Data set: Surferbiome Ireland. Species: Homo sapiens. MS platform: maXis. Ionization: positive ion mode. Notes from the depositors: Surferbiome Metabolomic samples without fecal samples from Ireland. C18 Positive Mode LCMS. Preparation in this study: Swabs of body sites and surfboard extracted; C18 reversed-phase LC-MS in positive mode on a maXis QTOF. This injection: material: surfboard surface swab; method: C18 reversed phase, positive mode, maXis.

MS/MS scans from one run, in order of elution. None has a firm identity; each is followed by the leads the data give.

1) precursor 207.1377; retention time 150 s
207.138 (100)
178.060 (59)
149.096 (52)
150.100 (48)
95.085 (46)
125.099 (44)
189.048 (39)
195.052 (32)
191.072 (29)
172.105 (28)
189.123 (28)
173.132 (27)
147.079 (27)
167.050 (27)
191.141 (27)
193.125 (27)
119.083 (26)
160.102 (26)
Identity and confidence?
Best ion formula, uncertain: C13H19O2+. Some main peaks are unassigned, so the spectrum may be mixed.

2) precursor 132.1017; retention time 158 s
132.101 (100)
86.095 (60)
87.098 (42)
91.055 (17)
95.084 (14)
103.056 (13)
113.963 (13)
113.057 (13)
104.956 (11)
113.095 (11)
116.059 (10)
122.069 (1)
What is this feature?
Ion formula C6H14NO2+; adduct and structure open.

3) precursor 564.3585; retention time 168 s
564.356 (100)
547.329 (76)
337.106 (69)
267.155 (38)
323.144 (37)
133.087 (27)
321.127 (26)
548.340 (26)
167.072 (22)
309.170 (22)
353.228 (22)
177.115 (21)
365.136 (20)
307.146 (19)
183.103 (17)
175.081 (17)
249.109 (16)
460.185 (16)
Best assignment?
Best ion formula, uncertain: C24H54NO13+. A better scan would help confirm this.

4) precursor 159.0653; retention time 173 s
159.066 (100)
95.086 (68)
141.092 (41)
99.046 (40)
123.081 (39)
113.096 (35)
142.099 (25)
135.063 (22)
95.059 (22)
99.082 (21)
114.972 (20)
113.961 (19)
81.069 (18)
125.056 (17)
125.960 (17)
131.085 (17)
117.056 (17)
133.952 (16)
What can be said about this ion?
Best ion formula, uncertain: C7H11O4+. Some main peaks are unassigned, so the spectrum may be mixed.

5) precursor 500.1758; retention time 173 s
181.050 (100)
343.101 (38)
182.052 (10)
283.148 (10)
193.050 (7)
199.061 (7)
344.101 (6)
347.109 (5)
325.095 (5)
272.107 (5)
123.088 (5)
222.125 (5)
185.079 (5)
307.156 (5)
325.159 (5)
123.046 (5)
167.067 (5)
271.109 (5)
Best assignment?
C22H30NO12+; most likely C22H26O12 as [M+NH4]+. No structure assigned. (p = 0.82).
Peak assignments: m/z 181.050 C9H9O4+; m/z 193.050 C10H9O4+; m/z 199.061 C9H11O5+; m/z 272.107 C19H14NO+; m/z 343.101 C15H19O9+
Candidates for C22H26O12 [M+NH4]+, with the chance of each: 4-Hydroxy-2-methoxyphenol 1-O-(6-O-syringoyl)glucoside, COc1cc(O)ccc1OC1OC(COC(=O)c2cc(OC)c(O)c(OC)c2)C(O)C(O)C1O 37%; COc1cc(OC2OC(COC(=O)c3cc(OC)c(O)c(OC)c3)C(O)C(O)C2O)ccc1O 16%; COc1ccc(OC2OC(COC(=O)c3cc(OC)c(O)c(OC)c3)C(O)C(O)C2O)c(O)c1 8%; COc1ccc(O)c(OC)c1C(=O)OCc1cccc(O)c1OC1OC(CO)C(O)C(O)C1O 4%; not listed 35%

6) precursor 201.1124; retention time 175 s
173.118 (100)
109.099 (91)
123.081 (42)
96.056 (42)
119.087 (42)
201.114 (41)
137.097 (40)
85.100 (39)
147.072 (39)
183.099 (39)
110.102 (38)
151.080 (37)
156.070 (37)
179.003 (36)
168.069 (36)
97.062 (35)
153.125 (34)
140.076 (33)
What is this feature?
Ion formula C10H17O4+; adduct and structure open. Some main peaks are unassigned, so the spectrum may be mixed.

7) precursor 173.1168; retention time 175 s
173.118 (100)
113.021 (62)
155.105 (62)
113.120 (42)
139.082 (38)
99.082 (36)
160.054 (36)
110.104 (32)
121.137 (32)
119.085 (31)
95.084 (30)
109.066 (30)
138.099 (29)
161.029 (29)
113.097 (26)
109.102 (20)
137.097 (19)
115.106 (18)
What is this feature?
Best ion formula, uncertain: C9H17O3+. Possibly formed in the source.

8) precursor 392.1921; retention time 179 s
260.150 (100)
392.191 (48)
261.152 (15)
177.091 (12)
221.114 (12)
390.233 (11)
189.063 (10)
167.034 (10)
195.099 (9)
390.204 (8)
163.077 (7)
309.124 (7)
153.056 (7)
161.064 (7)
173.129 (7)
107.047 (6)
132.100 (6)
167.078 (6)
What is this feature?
C18H26N5O5+; most likely C18H25N5O5 as [M+H]+. No structure assigned. A better scan would help confirm this. (p = 0.82).
Peak assignments: m/z 167.034 C8H7O4+; m/z 173.129 C8H17N2O2+; m/z 177.091 C11H13O2+; m/z 221.114 C8H17N2O5+; m/z 392.191 C18H26N5O5+ precursor
Candidates for C18H25N5O5 [M+H]+, with the chance of each: CCCCCC(O)c1cnc2c3ncn(C4OC(CO)C(O)C4O)c3ncn12 (in silico) 16%; CCCCCC(O)C#Cc1nc(N)c2ncn(C3OC(CO)C(O)C3O)c2n1 9%; not listed 75%

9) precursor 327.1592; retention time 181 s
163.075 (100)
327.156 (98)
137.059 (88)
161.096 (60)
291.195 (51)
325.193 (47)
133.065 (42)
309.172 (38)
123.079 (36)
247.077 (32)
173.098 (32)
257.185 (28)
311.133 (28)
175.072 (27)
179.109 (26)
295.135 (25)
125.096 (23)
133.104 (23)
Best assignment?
No formula scored well. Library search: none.

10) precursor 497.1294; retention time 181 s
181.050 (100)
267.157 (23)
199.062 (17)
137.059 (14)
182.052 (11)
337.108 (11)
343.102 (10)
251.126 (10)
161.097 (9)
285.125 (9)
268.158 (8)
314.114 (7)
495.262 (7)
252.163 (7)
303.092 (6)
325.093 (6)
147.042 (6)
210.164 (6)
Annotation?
C22H25O13+; most likely C22H24O13 as [M+H]+. No structure assigned. (p = 0.77).
Peak assignments: m/z 137.059 C8H9O2+; m/z 161.097 C11H13O+; m/z 181.050 C9H9O4+; m/z 325.093 C15H17O8+; m/z 337.108 C20H17O5+; m/z 343.102 C15H19O9+
Candidates for C22H24O13 [M+H]+, with the chance of each: COc1cc(C(=O)OCC2OC(Oc3cc(C(=O)O)ccc3O)C(O)C(O)C2O)cc(OC)c1O 13%; COc1cc(C(=O)OCC2OC(Oc3ccc(O)c(C(=O)O)c3)C(O)C(O)C2O)cc(OC)c1O 7%; not listed 80%

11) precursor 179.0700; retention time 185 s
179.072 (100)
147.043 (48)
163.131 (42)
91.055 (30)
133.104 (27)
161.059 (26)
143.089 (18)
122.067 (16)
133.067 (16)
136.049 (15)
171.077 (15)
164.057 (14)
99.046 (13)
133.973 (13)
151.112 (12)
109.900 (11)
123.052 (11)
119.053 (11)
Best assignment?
Neutral losses: H2O to 161.059, CH4O to 147.043. Fragments with one fitting formula: 91.055 C7H7+. No formula scored well. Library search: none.

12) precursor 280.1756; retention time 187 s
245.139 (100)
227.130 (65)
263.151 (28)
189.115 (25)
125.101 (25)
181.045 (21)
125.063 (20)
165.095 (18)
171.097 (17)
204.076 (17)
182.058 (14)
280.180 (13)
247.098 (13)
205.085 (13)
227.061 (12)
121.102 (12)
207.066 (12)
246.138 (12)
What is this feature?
Best ion formula, uncertain: C12H26NO6+.

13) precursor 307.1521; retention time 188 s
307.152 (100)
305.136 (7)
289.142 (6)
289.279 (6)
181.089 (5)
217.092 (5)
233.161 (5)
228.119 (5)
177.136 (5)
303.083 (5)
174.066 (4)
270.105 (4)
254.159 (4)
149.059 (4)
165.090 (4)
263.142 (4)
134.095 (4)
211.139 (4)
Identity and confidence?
Best ion formula, uncertain: C15H24NaO5+.

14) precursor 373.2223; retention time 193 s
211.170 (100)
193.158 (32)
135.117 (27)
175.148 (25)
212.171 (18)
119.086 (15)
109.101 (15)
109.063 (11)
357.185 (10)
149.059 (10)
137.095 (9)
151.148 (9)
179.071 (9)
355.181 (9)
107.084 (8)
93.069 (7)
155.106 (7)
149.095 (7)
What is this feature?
Tentatively CC1=C(CCC(C)OC2OC(CO)C(O)C(O)C2O)C(C)(C)CC(=O)C1 or a related isomer (C19H32O7, [M+H]+). (p = 0.52).
Peak assignments: m/z 93.069 C7H9+; m/z 109.101 C8H13+; m/z 119.086 C9H11+; m/z 135.117 C10H15+; m/z 149.059 C9H9O2+; m/z 149.095 C10H13O+; m/z 151.148 C11H19+; m/z 175.148 C13H19+; m/z 179.071 C10H11O3+; m/z 193.158 C13H21O+; m/z 211.170 C13H23O2+
Candidates for C19H32O7 [M+H]+, with the chance of each: CC1=C(CCC(C)OC2OC(CO)C(O)C(O)C2O)C(C)(C)CC(=O)C1 52%; not listed 48%

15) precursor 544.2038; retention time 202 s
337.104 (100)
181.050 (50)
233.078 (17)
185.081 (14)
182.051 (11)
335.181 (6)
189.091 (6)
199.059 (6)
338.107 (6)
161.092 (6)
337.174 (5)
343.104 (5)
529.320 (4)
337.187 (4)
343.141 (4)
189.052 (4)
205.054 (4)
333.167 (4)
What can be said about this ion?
Ion formula C24H34NO13+; adduct and structure open. Some main peaks are unassigned, so the spectrum may be mixed.

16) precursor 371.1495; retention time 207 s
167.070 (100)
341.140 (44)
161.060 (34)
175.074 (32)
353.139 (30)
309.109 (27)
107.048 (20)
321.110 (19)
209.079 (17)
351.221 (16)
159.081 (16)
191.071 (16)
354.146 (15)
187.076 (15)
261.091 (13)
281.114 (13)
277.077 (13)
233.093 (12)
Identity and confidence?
Best ion formula, uncertain: C21H23O6+. (p = 0.81).
Peak assignments: m/z 107.048 C7H7O+; m/z 159.081 C11H11O+; m/z 161.060 C10H9O2+; m/z 167.070 C9H11O3+; m/z 187.076 C12H11O2+; m/z 191.071 C11H11O3+; m/z 261.091 C18H13O2+; m/z 341.140 C20H21O5+ (CH2O lost); m/z 353.139 C21H21O5+ (H2O lost); m/z 354.146 C21H22O5+•

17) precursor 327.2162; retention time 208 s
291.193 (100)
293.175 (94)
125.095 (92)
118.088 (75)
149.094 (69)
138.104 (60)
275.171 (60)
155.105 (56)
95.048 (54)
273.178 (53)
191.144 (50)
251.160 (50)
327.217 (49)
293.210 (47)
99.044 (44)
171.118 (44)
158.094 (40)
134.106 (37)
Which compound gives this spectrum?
Best ion formula, uncertain: C18H31O5+. A better scan would help confirm this.

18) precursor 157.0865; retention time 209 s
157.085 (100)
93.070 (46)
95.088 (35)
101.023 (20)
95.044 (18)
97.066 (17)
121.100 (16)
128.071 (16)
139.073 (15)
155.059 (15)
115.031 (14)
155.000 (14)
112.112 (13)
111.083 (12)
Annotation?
C8H13O3+; most likely C8H12O3 as [M+H]+. No structure assigned.

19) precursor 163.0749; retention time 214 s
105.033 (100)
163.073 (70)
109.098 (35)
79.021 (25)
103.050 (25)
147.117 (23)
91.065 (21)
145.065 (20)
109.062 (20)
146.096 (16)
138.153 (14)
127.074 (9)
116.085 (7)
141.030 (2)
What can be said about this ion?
Neutral losses: H2O to 145.065. No formula scored well. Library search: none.

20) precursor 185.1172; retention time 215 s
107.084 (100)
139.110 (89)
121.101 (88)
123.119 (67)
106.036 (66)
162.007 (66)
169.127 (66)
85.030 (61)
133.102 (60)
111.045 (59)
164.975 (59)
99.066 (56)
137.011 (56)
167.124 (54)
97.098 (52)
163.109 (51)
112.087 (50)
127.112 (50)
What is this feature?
Best ion formula, uncertain: C10H17O3+. Some main peaks are unassigned, so the spectrum may be mixed.

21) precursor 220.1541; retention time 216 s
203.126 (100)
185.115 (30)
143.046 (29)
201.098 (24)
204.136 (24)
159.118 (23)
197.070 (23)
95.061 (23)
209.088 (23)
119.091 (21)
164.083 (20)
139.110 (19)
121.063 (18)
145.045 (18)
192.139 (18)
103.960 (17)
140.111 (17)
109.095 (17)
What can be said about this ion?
Best ion formula, uncertain: C10H22NO4+. Some main peaks are unassigned, so the spectrum may be mixed.

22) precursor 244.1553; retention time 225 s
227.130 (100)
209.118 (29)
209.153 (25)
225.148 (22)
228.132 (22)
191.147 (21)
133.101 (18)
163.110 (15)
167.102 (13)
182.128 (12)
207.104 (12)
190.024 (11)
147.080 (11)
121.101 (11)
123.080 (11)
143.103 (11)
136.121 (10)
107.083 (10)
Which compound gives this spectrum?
Best ion formula, uncertain: C12H22NO4+.

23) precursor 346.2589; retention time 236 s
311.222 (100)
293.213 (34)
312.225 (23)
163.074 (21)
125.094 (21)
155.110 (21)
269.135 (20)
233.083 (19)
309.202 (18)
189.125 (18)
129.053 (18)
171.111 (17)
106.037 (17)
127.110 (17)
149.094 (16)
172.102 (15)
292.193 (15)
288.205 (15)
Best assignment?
Best ion formula, uncertain: C18H36NO5+. Some main peaks are unassigned, so the spectrum may be mixed.

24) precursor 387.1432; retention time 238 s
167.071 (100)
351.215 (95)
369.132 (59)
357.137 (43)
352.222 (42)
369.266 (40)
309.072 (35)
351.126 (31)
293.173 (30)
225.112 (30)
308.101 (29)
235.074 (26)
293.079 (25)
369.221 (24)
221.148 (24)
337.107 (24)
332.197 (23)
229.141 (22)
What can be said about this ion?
Best ion formula, uncertain: C21H23O7+. A better scan would help confirm this. Some main peaks are unassigned, so the spectrum may be mixed.

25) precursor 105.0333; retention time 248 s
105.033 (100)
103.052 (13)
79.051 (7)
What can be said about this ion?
Best ion formula, uncertain: C7H5O+. Possibly formed in the source.
